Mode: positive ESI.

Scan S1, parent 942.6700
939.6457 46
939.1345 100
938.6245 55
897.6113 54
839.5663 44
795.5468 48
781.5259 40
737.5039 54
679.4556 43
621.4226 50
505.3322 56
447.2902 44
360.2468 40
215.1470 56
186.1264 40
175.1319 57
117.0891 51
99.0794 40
Losses from the precursor: C2H7N to 897.6113. RT 9.1 min.

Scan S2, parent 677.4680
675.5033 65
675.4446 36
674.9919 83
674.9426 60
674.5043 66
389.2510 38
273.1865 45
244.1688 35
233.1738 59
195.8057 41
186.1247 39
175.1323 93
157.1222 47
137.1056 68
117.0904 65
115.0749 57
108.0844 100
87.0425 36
Fragments with one fitting formula: 157.1222 C9H17O2+, 115.0749 C6H11O2+. RT 9.1 min.

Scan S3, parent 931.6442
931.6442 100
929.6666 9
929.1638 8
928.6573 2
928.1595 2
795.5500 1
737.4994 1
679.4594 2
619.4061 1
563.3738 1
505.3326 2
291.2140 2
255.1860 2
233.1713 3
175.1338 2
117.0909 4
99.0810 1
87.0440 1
Fragments with one fitting formula: 117.0909 C6H13O2+, 87.0440 C4H7O2+. RT 9.1 min.

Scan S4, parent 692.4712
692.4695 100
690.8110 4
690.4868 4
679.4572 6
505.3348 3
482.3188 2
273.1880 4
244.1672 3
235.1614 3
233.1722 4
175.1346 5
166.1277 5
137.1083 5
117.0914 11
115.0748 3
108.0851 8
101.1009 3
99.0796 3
Fragments with one fitting formula: 117.0914 C6H13O2+. RT 9.1 min.

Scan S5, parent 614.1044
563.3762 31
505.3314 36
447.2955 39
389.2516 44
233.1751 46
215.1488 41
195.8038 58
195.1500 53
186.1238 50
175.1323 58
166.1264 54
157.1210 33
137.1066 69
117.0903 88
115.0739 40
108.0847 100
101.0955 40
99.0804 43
Fragments with one fitting formula: 137.1066 C8H13N2+, 99.0804 C6H11O+. RT 9.2 min.

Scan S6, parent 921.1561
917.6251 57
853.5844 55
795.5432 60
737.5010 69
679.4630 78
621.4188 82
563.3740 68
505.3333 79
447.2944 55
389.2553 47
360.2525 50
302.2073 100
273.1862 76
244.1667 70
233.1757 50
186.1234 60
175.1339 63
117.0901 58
Not annotated. RT 9.2 min.

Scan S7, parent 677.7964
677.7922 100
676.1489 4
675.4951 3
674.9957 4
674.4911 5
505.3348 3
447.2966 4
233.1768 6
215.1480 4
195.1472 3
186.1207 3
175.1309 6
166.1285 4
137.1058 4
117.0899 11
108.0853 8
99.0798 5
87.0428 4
No annotation. RT 9.2 min.

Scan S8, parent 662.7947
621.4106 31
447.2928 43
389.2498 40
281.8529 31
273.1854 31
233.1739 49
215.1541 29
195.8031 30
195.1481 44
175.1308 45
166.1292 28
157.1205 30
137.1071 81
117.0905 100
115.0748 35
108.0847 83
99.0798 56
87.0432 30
Fragments with one fitting formula: 137.1071 C8H13N2+, 87.0432 C4H7O2+. RT 9.2 min.

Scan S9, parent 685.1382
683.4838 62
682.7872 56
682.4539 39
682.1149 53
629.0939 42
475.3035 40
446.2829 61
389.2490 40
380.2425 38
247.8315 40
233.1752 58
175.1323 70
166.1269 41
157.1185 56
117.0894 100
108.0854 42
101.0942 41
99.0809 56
Fragments with one fitting formula: 99.0809 C6H11O+. RT 9.2 min.

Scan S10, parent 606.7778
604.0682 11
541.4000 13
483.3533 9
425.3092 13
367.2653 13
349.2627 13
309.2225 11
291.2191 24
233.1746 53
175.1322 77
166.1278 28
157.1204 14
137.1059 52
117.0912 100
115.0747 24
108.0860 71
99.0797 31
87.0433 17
Fragments with one fitting formula: 117.0912 C6H13O2+, 87.0433 C4H7O2+. RT 9.2 min.

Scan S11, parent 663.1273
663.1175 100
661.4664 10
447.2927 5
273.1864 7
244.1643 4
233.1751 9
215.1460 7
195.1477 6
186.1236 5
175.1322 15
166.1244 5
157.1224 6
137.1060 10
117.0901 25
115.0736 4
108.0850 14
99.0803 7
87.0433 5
Fragments with one fitting formula: 157.1224 C9H17O2+, 99.0803 C6H11O+, 87.0433 C4H7O2+. RT 9.2 min.

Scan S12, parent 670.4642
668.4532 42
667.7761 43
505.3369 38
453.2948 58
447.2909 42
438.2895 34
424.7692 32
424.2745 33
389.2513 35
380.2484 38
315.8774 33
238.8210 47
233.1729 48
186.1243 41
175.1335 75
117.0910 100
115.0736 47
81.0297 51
Fragments with one fitting formula: 117.0910 C6H13O2+. RT 9.2 min.

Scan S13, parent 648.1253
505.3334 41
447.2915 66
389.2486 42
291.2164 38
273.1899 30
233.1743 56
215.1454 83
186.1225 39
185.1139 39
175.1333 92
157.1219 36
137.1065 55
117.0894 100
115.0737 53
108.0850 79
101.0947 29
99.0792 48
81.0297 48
Fragments with one fitting formula: 157.1219 C9H17O2+, 137.1065 C8H13N2+. RT 9.3 min.

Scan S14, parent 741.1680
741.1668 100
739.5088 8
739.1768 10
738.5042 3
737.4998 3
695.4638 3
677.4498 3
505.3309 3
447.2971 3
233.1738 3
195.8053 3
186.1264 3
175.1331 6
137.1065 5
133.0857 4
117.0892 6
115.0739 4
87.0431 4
Fragments with one fitting formula: 137.1065 C8H13N2+, 133.0857 C6H13O3+. RT 9.3 min.

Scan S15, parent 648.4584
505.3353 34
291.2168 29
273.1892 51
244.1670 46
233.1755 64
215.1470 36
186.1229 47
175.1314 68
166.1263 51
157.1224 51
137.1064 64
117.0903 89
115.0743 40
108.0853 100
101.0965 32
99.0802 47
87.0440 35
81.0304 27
Fragments with one fitting formula: 157.1224 C9H17O2+, 137.1064 C8H13N2+, 101.0965 C6H13O+, 99.0802 C6H11O+, 87.0440 C4H7O2+. RT 9.3 min.

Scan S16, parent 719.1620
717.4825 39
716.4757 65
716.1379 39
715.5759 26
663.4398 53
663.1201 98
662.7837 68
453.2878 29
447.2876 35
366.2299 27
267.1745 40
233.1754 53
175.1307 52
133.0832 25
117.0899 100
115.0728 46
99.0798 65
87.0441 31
Tentative composition C36H31O16+. A better scan would help confirm this. Some main peaks are unassigned, so the spectrum may be mixed. RT 9.3 min.

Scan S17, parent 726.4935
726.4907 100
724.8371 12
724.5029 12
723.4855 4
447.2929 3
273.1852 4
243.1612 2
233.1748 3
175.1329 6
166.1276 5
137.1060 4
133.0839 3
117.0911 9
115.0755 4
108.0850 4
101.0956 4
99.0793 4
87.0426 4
Fragments with one fitting formula: 117.0911 C6H13O2+, 115.0755 C6H11O2+, 101.0956 C6H13O+. RT 9.3 min.

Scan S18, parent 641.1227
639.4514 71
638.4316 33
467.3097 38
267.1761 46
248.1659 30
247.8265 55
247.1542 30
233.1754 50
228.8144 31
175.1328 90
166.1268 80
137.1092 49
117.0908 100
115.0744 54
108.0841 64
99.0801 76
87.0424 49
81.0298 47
Fragments with one fitting formula: 117.0908 C6H13O2+, 99.0801 C6H11O+. RT 9.3 min.

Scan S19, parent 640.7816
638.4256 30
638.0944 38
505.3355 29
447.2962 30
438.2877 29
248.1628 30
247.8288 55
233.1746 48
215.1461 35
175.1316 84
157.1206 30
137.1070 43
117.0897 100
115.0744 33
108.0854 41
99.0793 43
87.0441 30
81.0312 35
Fragments with one fitting formula: 137.1070 C8H13N2+, 87.0441 C4H7O2+. RT 9.3 min.

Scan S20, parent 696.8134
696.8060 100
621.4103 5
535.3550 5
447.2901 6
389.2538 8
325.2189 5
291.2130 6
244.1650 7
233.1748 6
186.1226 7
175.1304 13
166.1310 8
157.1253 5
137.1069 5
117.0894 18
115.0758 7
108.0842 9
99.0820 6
Fragments with one fitting formula: 137.1069 C8H13N2+, 115.0758 C6H11O2+. RT 9.3 min.

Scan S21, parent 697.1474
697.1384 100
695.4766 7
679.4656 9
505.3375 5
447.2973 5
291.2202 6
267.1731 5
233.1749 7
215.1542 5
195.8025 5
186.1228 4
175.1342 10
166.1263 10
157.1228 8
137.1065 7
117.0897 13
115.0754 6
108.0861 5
Fragments with one fitting formula: 137.1065 C8H13N2+, 115.0754 C6H11O2+. RT 9.3 min.

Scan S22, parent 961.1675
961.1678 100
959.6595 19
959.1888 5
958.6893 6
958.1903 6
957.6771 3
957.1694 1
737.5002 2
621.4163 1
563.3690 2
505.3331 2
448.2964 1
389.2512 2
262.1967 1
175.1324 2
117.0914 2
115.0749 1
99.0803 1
Fragments with one fitting formula: 117.0914 C6H13O2+, 115.0749 C6H11O2+, 99.0803 C6H11O+. RT 9.4 min.

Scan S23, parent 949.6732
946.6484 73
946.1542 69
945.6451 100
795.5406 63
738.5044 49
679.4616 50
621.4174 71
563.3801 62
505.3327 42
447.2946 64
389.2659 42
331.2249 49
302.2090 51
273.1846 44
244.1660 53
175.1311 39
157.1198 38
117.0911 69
Fragments with one fitting formula: 117.0911 C6H13O2+. RT 9.4 min.

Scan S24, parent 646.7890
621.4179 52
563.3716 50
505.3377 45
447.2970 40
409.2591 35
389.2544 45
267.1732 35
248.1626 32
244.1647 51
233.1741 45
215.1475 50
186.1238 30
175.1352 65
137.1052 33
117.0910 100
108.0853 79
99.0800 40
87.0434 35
Fragments with one fitting formula: 117.0910 C6H13O2+, 87.0434 C4H7O2+. RT 9.4 min.

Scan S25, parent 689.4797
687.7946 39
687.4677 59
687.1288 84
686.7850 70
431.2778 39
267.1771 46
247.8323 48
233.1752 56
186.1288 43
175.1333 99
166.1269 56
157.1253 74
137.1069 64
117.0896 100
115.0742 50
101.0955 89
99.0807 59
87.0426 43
Fragments with one fitting formula: 137.1069 C8H13N2+, 99.0807 C6H11O+. RT 9.4 min.
